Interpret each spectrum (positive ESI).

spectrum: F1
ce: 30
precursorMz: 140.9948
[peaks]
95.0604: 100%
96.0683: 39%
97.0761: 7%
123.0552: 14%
Tentative composition C4H6KO3+. This ion alone may not settle the call.

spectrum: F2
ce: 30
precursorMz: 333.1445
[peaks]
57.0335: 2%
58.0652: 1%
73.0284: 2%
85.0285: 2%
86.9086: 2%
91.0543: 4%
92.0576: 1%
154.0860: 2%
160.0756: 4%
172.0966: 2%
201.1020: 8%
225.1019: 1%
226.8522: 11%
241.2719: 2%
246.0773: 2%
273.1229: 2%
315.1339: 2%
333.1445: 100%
Mass differences fit H2O to 315.1339, C2H4O2 to 273.1229, C5H8O4 to 201.1020. Fragments with one fitting formula: 172.0966 C8H14NO3+, 154.0860 C8H12NO2+, 91.0543 C7H7+, 85.0285 C4H5O2+, 73.0284 C3H5O2+, 58.0652 C3H8N+, 57.0335 C3H5O+. Formula: undetermined. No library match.

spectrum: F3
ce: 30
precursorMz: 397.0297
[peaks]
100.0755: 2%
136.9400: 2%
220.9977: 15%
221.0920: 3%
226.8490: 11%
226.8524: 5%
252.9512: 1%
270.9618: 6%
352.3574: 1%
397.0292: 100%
Mass differences fit C6H8O6 to 220.9977. Fragments with one fitting formula: 100.0755 C5H10NO+. Formula: undetermined. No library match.
